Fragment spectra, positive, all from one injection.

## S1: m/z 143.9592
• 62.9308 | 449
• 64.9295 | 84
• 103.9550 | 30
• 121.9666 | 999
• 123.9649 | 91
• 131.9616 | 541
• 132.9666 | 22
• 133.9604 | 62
Reads as inorganic or metal-containing ion. Estimated probability 0.80. tR 11.0 min.

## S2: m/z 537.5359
• 281.2962 | 165 C18H37N2+
• 282.2793 | 999 C18H36NO+
• 283.2820 | 232
• 284.2915 | 23
• 299.3060 | 252 C18H39N2O+
• 300.3093 | 56
• 537.5331 | 35 C34H69N2O2+ (precursor)
Tentatively N-[2-(hexadecanoylamino)ethyl]hexadecanamide, CCCCCCCCCCCCCCCC(=O)NCCNC(=O)CCCCCCCCCCCCCCC or a related isomer (C34H68N2O2, [M+H]+). Likely class: Fatty Acyls. Estimated probability 0.68. tR 11.9 min.
Possible structures for C34H68N2O2 [M+H]+ (probability): N-[2-(hexadecanoylamino)ethyl]hexadecanamide, CCCCCCCCCCCCCCCC(=O)NCCNC(=O)CCCCCCCCCCCCCCC, p=0.68; none of these, p=0.32

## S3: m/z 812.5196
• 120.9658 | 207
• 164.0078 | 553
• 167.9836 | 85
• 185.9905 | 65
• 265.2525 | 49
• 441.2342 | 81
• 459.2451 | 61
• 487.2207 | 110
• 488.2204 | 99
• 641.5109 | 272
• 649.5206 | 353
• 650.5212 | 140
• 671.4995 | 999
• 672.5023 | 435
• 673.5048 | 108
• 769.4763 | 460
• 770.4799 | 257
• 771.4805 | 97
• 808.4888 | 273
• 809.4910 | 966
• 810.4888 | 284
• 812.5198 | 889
The ion is C45H76NNaO8P+. tR 12.0 min.

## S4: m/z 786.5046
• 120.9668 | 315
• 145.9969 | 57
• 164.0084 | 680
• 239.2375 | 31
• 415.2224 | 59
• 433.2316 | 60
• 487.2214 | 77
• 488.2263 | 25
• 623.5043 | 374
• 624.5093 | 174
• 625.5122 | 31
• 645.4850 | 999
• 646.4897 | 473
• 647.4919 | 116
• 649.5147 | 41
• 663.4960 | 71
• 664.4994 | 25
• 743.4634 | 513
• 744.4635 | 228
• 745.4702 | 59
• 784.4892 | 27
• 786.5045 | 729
The ion is C43H74NNaO8P+. tR 11.6 min.

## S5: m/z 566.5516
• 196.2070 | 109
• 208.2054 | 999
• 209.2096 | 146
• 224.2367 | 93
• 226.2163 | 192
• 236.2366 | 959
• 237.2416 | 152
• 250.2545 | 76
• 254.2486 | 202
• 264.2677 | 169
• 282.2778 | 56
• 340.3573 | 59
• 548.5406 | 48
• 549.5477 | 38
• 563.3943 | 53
The ion is C36H72NO3+. tR 12.1 min.

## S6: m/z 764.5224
• 120.9650 | 104
• 131.0865 | 48 C10H11+
• 164.0081 | 278
• 184.0750 | 267
• 265.2560 | 61
• 328.2642 | 60 C22H34NO+
• 337.2673 | 51
• 339.2894 | 311 C21H39O3+
• 340.2954 | 47
• 439.2225 | 56
• 599.5021 | 124 C39H67O4+
• 600.5173 | 44 C42H66NO+
• 621.4863 | 186
• 622.4919 | 90
• 623.5035 | 999 C41H67O4+
• 624.5052 | 420
• 625.5199 | 70 C41H69O4+
• 697.5204 | 51
• 719.4623 | 91
• 720.4555 | 47
• 762.5103 | 141
• 764.5225 | 53 C43H75NO8P+ (precursor)
Tentative composition C43H75NO8P+. Estimated probability 0.84. tR 11.2 min.

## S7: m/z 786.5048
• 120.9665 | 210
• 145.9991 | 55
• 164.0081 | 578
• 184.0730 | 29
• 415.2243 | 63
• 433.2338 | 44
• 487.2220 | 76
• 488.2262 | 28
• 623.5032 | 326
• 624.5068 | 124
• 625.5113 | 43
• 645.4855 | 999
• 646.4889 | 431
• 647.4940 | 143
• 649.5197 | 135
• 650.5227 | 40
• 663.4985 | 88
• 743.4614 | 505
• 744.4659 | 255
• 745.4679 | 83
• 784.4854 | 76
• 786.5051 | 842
The ion is C43H74NNaO8P+. tR 11.4 min.

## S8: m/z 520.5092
• 208.2043 | 73
• 224.2377 | 136 C15H30N+
• 236.2371 | 999 C16H30N+
• 237.2396 | 234
• 254.2493 | 156 C16H32NO+
• 255.2503 | 33
• 284.2987 | 22
• 517.3672 | 101
• 518.3766 | 73
• 520.5095 | 29 C34H66NO2+ (precursor)
Tentatively the lipid Cer 34:1;O2 (C34H67NO3, [M+H-H2O]+). Estimated probability 0.66. tR 11.3 min.

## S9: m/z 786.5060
• 120.9659 | 272
• 164.0084 | 669 C2H8NNaO4P+
• 415.2217 | 51 C19H37NaO6P+
• 433.2355 | 47
• 487.2231 | 79 C25H37NaO6P+
• 615.4927 | 55 C39H68O3P+
• 616.5037 | 48
• 623.5046 | 288
• 624.5094 | 130
• 625.5023 | 46
• 643.3982 | 61
• 644.4136 | 30
• 645.4855 | 999 C41H66NaO4+
• 646.4868 | 440
• 647.4929 | 104
• 649.5191 | 404 C41H70NaO4+
• 650.5230 | 129
• 663.4861 | 74
• 743.4619 | 501 C41H69NaO8P+ (C2H5N lost)
• 744.4647 | 218
• 745.4725 | 78
• 786.5036 | 810 C43H74NNaO8P+ (precursor)
Tentatively the lipid PE 38:6 (C43H74NO8P, [M+Na]+). Estimated probability 0.53. tR 12.1 min.

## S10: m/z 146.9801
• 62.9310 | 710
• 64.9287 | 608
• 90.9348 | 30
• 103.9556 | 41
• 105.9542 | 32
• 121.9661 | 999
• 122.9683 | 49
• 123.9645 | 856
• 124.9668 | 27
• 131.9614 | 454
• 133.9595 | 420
Reads as inorganic or metal-containing ion. Estimated probability 0.80. tR 12.0 min.

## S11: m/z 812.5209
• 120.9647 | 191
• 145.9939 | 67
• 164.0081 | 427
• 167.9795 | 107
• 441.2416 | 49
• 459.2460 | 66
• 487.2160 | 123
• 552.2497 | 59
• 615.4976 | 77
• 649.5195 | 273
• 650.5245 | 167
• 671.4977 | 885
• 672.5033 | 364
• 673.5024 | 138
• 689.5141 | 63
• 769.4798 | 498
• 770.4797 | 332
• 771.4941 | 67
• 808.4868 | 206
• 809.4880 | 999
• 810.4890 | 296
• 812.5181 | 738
The ion is C45H76NNaO8P+. tR 11.9 min.

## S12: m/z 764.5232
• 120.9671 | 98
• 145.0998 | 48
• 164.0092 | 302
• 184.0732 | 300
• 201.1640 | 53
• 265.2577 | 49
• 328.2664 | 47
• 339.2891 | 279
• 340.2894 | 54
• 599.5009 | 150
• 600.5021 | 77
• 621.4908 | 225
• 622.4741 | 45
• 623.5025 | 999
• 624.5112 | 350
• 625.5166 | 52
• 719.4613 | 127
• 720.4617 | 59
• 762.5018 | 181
Tentative composition C43H75NO8P+. tR 11.3 min.

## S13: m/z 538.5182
• 208.2055 | 87 C14H26N+
• 224.2367 | 112 C15H30N+
• 236.2368 | 999 C16H30N+
• 237.2407 | 196
• 254.2471 | 189
• 255.2521 | 33
• 520.5092 | 38
Tentatively the lipid Cer 34:1;O2 (C34H67NO3, [M+H]+). Estimated probability 0.70. tR 11.3 min.

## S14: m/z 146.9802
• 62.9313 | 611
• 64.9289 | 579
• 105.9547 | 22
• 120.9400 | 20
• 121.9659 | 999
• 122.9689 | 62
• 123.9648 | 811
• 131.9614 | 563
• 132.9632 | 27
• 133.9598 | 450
Reads as inorganic or metal-containing ion. Estimated probability 0.80. tR 11.5 min.

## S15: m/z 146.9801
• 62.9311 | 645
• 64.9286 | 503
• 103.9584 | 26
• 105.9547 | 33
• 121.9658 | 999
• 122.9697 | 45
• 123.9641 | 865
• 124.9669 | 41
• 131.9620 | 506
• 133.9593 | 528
Reads as inorganic or metal-containing ion. Estimated probability 0.80. tR 12.5 min.

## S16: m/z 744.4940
• 120.9668 | 288
• 145.9986 | 90 C2H6NNaO3P+
• 164.0076 | 516 C6H5NaO4+•
• 176.9905 | 56
• 201.1654 | 58
• 279.2675 | 163 C17H36NaO+
• 280.2690 | 56
• 386.2390 | 58
• 417.2314 | 75
• 461.2053 | 224 C23H35NaO6P+
• 462.2085 | 56
• 581.4953 | 141 C39H65O3+
• 582.4868 | 49
• 600.5051 | 138
• 603.4753 | 341 C39H64NaO3+
• 604.4804 | 139
• 621.4827 | 80
• 689.5042 | 47
• 701.4502 | 999 C39H67NaO7P+ (C2H5N lost)
• 702.4544 | 516
• 703.4553 | 85
• 744.4949 | 837 C41H72NNaO7P+ (precursor)
Ion C41H72NNaO7P+, likely [M+Na]+ of C41H72NO7P; structure open. Likely class: Glycerophospholipids. Estimated probability 0.96. tR 11.6 min.

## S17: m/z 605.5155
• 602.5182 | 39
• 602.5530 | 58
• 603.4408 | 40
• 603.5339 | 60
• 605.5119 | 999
Reads as inorganic or metal-containing ion. Estimated probability 0.65. tR 12.4 min.

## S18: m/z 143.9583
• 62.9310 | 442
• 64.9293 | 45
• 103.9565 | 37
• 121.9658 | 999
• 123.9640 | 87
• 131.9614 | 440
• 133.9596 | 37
Reads as inorganic or metal-containing ion. Estimated probability 0.80. tR 11.1 min.

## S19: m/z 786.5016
• 120.9656 | 240
• 146.0016 | 50
• 164.0078 | 470 C2H8NNaO4P+
• 165.0121 | 50
• 239.2337 | 48
• 265.2520 | 50
• 415.2238 | 51
• 487.2202 | 75
• 623.5032 | 313
• 624.5061 | 156
• 643.4173 | 62
• 643.5259 | 38
• 645.4855 | 999 C41H66NaO4+
• 646.4896 | 475
• 647.4873 | 91
• 649.5182 | 498 C41H70NaO4+
• 650.5207 | 178
• 663.4946 | 58
• 743.4586 | 443
• 744.4642 | 309
• 745.4741 | 39
• 786.5056 | 662 C43H74NNaO8P+ (precursor)
Tentatively the lipid PE 38:6 (C43H74NO8P, [M+Na]+). Estimated probability 0.54. tR 12.6 min.

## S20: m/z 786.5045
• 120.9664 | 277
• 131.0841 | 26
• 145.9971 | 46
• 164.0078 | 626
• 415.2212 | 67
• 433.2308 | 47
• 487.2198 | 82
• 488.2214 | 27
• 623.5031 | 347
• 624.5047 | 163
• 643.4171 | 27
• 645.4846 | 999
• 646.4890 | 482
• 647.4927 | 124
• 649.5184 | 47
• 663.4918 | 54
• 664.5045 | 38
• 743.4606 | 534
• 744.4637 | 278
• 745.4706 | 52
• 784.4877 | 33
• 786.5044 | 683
The ion is C43H74NNaO8P+. tR 11.5 min.

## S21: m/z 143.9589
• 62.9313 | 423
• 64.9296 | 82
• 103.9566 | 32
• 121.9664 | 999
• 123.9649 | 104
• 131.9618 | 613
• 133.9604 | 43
Reads as inorganic or metal-containing ion. Estimated probability 0.80. tR 12.2 min.

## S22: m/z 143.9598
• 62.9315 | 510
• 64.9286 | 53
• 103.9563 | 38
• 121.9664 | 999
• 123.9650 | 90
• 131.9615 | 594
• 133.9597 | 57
Reads as inorganic or metal-containing ion. Estimated probability 0.80. tR 11.6 min.

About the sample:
Source given for the study: food metagenome
Instrument: maXis
Run details: material: Shrimp_cooked_NS_as_to_cooking_method; method: C18 reverse phase UHPLC, ESI positive, Bruker maXis impact HD; setting: solid material, frozen; extract: ethanol-water (19:1)
Project: GFOP - Food - Beverage - Data set 1
